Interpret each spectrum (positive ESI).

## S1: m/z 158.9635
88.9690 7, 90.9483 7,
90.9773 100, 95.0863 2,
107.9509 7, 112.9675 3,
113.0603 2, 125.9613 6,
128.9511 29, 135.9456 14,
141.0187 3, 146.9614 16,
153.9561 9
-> Reads as inorganic or metal-containing ion. Retention time: 97 s.

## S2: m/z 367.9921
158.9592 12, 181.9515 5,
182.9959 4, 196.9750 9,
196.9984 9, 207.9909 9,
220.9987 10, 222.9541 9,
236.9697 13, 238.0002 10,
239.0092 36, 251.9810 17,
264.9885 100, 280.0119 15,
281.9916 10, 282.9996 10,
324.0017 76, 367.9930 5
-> Reads as metal adduct ion. Retention time: 22 s.

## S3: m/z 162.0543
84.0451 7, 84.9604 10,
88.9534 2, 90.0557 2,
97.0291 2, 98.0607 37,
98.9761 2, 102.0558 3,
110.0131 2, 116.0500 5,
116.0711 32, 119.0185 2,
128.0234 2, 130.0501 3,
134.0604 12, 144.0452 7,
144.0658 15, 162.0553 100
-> Neutral losses: CO to 134.0604, CH2O2 to 116.0500. Likely formula C9H7NO2 ([M+H]+, ion C9H8NO2+). Retention time: 19 s.

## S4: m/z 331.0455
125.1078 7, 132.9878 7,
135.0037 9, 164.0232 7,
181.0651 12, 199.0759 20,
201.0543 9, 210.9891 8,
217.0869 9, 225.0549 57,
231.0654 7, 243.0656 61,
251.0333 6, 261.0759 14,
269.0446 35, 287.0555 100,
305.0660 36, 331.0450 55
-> Reads as calcium adduct ion (CaC10H15N2O8+). A better scan would help confirm this. Retention time: 22 s.

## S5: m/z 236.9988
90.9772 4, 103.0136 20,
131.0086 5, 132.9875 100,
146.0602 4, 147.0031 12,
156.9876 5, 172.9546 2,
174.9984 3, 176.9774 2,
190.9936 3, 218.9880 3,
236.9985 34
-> Reads as inorganic or metal-containing ion. A better scan would help confirm this. Retention time: 24 s.

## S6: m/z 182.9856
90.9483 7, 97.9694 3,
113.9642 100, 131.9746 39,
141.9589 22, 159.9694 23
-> Reads as inorganic or metal-containing ion. Retention time: 43 s.

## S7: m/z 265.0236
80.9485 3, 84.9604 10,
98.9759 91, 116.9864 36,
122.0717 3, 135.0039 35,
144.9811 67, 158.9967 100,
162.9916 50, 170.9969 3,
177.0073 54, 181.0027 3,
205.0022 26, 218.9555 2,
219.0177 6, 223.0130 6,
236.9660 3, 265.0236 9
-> Reads as calcium adduct ion (CaC7H13O8+). Retention time: 21 s.

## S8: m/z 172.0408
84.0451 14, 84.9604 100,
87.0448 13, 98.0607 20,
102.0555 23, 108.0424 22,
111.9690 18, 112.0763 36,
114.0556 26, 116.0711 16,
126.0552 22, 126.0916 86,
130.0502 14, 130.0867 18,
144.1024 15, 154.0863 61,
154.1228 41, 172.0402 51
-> Ion formula C5H11NNaO2S+; adduct and structure open. Another ion of the same compound would help confirm this. Retention time: 24 s.

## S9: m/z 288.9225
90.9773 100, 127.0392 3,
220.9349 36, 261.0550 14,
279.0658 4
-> Reads as inorganic or metal-containing ion. Retention time: 128 s.

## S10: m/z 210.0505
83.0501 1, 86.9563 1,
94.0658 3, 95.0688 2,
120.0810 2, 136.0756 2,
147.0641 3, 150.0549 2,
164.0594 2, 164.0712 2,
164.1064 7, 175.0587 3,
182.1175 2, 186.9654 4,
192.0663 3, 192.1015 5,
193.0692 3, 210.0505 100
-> No confident formula. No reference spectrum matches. Retention time: 41 s.

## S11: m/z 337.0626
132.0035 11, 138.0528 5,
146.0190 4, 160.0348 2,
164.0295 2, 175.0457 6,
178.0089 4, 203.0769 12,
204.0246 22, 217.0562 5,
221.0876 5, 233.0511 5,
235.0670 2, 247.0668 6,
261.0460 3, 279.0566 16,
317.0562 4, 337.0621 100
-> Neutral losses: HF to 317.0562. Ranked ion formulas (unconfirmed): C16H14N2NaO3S+ (score 0.08, explains 86%). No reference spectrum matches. Retention time: 19 s.

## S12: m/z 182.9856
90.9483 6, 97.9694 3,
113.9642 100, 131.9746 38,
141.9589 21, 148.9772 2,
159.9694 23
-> Reads as inorganic or metal-containing ion. Retention time: 75 s.

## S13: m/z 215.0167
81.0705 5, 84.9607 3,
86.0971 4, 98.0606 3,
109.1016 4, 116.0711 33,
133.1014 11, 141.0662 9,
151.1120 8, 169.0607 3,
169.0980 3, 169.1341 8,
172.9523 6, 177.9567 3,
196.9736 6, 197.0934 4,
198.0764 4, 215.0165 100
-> Reads as inorganic or metal-containing ion. A better scan would help confirm this. Retention time: 22 s.

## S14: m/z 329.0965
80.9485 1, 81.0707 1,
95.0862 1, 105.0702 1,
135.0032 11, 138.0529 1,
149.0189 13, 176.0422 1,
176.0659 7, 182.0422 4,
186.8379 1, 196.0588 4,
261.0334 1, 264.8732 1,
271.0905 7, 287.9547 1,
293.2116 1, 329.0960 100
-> Tentatively O=C(O)CN(CCCN(CC(=O)O)CC(=O)O)CC(=O)O (C11H18N2O8, [M+Na]+). Class: Carboxylic acids and derivatives. Retention time: 26 s.
Ranked candidates for C11H18N2O8 [M+Na]+: O=C(O)CN(CCCN(CC(=O)O)CC(=O)O)CC(=O)O: 0.51 | CC(CN(CC(=O)O)CC(=O)O)N(CC(=O)O)CC(=O)O: 0.04 | something else: 0.45

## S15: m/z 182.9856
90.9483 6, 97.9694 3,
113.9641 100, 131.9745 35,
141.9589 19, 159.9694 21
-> Reads as inorganic or metal-containing ion. Retention time: 111 s.

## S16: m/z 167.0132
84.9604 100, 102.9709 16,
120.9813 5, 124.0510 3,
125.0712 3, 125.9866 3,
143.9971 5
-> Reads as inorganic or metal-containing ion. Retention time: 26 s.

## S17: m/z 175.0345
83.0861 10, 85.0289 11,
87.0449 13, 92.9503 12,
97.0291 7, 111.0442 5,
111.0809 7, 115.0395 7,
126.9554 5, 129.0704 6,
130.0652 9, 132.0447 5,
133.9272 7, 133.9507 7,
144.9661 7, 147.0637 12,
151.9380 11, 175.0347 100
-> Reads as inorganic or metal-containing ion. A better scan would help confirm this. Retention time: 123 s.

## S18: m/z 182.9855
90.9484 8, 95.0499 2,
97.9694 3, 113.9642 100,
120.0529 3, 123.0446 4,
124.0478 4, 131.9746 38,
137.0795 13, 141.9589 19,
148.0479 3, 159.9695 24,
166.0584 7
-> Reads as inorganic or metal-containing ion. Retention time: 23 s.

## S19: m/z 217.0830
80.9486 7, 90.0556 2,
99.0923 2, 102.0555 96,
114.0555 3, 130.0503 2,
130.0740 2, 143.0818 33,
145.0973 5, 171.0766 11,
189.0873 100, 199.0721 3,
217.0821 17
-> Neutral losses: CO to 189.0873, CH2O2 to 171.0766, C2H2O3 to 143.0818. Likely formula C8H12N2O5 ([M+H]+, ion C8H13N2O5+). Class: Carboxylic acids and derivatives. Retention time: 20 s.
Ranked candidates: 2-[4-(carboxymethyl)-3-oxopiperazin-1-yl]acetic acid, O=C(O)CN1CCN(CC(=O)O)C(=O)C1 as [M+H]+: 0.22 | Ethylenediaminetriacetic acid, O=C(O)CNCCN(CC(=O)O)CC(=O)O as [M+H-H2O]+: 0.11 | something else: 0.67

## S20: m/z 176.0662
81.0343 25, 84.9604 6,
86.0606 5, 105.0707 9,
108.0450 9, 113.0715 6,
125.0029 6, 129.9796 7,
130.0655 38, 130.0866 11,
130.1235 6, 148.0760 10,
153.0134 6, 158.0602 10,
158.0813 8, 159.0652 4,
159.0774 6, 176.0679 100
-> Small ions: 113.0715 C5H9N2O+, 108.0450 C6H6NO+, 105.0707 C8H9+. No confident formula. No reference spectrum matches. Retention time: 33 s.

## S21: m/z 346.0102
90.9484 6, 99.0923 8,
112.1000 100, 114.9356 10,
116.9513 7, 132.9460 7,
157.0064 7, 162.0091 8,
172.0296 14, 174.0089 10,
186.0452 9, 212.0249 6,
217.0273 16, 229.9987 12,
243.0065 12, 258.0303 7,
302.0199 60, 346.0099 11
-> Reads as iron adduct ion (FeC10H14N2O8+). A better scan would help confirm this. Retention time: 21 s.

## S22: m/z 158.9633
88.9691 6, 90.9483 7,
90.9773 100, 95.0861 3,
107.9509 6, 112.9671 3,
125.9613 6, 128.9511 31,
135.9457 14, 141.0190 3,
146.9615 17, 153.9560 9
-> Reads as inorganic or metal-containing ion. Retention time: 56 s.

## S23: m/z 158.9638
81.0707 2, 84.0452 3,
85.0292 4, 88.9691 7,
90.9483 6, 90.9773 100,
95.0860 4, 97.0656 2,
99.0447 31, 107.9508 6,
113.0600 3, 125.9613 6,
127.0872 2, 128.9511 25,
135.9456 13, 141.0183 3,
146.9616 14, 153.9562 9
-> Reads as inorganic or metal-containing ion. Retention time: 34 s.

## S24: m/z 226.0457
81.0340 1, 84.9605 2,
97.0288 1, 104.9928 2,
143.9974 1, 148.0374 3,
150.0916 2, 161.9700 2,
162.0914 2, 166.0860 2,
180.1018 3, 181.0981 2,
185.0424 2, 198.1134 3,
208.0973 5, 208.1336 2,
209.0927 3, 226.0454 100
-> Small ions: 97.0288 C5H5O2+. No confident formula. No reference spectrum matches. Retention time: 26 s.

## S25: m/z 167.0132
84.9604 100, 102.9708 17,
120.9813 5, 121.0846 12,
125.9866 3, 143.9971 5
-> Reads as inorganic or metal-containing ion. Retention time: 53 s.

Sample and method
Sample origin: Mus musculus
Mass spectrometer: Q Exactive
Preparation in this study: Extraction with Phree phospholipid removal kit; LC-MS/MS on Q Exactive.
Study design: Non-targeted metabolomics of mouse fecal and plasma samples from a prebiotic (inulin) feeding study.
Sample: material: plasma; extract: Phree phospholipid removal kit; treatment: inulin prebiotic
Study: Plasma and Fecal Samples
Tags: metabolomics, plasma
